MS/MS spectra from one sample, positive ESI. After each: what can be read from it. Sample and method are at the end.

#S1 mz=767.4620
large at m/z 89.0597 [C4H9O2+ from *CCOCCO] 133.0861 [C6H13O3+ from *CCOCCOCCO] 177.1120 [C8H17O4+ from *CCOCCOCCOCCO].
medium at m/z 87.0440 [C4H7O2+] 83.0493 [C5H7O+] 69.0689 149.1328 [C11H17+] 151.0758 [C9H11O2+] 131.0706 [C6H11O3+].
small at m/z 81.0686 125.0612 79.0544 [C6H7+] 315.1873 416.7485 81.0339 [C5H5O+] 651.1689 438.9147 91.0535 [C7H7+] 149.0961 [C10H13O+] 141.0905 [C8H13O2+] 109.0645 [C7H9O+] 147.0833 330.7099 179.1078 [C11H15O2+] 357.2034 370.9781 123.0793 139.0739.
ID: Likely HO-PEG17-OH, OCCOCCOCCOCCOCCOCCOCCOCCOCCOCCOCCOCCOCCOCCOCCOCCOCCO (C34H70O18, [M+H]+). This scan alone may not settle the call. Estimated probability 0.73. Eluted at 10.3 min.
Structure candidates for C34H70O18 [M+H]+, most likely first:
HO-PEG17-OH, OCCOCCOCCOCCOCCOCCOCCOCCOCCOCCOCCOCCOCCOCCOCCOCCOCCO: 73%
other: 27%

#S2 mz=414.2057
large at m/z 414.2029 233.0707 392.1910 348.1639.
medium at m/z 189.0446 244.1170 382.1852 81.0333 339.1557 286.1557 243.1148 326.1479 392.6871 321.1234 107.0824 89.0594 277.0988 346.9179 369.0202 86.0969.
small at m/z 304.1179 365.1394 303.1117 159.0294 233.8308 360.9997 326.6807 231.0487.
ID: Unknown. Eluted at 10.3 min.

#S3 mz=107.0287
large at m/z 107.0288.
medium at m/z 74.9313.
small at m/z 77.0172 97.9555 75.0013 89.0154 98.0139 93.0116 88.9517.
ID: Precursor loses CH2O to 77.0172, CH4O to 75.0013. Eluted at 10.3 min.

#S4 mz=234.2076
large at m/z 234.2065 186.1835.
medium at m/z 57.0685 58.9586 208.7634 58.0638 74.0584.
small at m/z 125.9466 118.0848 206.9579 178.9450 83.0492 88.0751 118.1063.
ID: Ion formula C12H28NO3+; adduct and structure open. This scan alone may not settle the call. Eluted at 10.4 min.

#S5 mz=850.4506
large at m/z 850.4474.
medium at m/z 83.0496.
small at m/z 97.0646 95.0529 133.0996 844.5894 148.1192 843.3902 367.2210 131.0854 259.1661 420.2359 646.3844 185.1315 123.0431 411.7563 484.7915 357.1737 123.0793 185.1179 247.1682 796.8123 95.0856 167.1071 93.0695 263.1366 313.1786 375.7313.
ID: No confident match or formula. Eluted at 10.5 min.

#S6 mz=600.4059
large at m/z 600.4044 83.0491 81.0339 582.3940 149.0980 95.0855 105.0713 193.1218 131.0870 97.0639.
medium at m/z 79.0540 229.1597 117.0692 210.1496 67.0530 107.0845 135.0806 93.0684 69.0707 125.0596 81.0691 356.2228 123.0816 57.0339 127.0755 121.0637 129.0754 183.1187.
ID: Precursor loses H2O to 582.3940. Eluted at 10.5 min.

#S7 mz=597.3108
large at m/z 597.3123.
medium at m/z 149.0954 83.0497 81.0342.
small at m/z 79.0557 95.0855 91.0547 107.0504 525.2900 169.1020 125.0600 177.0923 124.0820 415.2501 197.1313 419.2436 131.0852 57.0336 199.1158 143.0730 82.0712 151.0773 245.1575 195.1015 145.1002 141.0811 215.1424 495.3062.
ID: Unassigned. Eluted at 10.9 min.

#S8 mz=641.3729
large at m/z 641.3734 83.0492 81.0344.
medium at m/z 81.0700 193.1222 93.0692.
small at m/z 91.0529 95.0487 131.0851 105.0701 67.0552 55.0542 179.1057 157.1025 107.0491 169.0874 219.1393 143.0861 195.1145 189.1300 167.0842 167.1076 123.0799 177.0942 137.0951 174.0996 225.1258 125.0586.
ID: Not annotated. Eluted at 10.9 min.

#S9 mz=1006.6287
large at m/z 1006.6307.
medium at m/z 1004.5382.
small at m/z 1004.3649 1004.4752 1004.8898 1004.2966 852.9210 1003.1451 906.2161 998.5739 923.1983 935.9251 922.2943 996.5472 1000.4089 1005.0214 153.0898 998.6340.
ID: Best ion formula, uncertain: C44H94NO23+. The selected precursor is its M+2 isotope peak. Eluted at 11.2 min.

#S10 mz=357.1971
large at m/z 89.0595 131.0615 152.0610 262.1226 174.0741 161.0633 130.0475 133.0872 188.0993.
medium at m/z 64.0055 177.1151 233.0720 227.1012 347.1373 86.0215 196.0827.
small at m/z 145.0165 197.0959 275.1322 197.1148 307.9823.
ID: Unassigned. Eluted at 11.2 min.

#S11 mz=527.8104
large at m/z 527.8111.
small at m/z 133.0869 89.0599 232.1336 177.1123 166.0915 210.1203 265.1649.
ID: Unknown. Eluted at 11.3 min.

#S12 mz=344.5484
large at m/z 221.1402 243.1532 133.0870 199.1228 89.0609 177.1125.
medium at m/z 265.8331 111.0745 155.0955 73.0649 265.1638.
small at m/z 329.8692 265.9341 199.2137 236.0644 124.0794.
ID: Unassigned. Eluted at 11.3 min.

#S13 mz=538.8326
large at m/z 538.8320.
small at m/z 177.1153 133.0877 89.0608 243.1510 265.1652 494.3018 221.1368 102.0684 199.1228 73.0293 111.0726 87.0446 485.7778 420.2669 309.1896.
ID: No annotation. Eluted at 11.3 min.

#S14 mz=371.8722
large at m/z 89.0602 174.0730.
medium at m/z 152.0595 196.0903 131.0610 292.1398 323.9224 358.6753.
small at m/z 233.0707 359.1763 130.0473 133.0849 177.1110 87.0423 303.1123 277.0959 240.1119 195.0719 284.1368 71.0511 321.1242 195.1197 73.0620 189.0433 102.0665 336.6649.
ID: Unassigned. Eluted at 11.4 min.

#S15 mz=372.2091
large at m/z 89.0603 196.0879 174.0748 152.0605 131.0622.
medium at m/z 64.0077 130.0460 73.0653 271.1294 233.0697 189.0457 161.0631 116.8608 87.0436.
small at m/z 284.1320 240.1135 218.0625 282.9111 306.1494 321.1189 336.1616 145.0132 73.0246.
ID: Unknown. Eluted at 11.4 min.

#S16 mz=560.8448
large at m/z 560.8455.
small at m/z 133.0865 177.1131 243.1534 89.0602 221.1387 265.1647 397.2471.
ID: No confident match or formula. Eluted at 11.4 min.

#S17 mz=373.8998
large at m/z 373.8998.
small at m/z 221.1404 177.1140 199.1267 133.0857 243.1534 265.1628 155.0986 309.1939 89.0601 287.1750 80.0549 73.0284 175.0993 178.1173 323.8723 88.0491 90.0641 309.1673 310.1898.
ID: Unassigned. Eluted at 11.4 min.

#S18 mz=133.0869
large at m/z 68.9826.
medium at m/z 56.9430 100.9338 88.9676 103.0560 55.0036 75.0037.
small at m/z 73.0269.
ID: Best ion formula, uncertain: C6H13O3+. This scan alone may not settle the call. Some main peaks are unassigned, so the spectrum may be mixed. Eluted at 11.5 min.

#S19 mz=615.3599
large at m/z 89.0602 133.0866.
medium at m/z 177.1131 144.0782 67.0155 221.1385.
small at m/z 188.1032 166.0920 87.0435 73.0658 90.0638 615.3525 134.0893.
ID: No confident match or formula. Eluted at 11.6 min.

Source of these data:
Organism or sample type: Mus musculus
Instrument: 6545 Q-TOF LC/MS
Study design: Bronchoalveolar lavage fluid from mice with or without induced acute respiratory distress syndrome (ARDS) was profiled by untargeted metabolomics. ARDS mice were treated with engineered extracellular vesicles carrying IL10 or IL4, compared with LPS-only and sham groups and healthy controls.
Run details: material: bronchoalveolar lavage fluid; treatment: LPS ARDS plus IL4 engineered EVs; health: ARDS model; extract: chloroform-methanol-water (1:3:1); latitude and longitude as deposited: 40.00 N, 83.02 W
Data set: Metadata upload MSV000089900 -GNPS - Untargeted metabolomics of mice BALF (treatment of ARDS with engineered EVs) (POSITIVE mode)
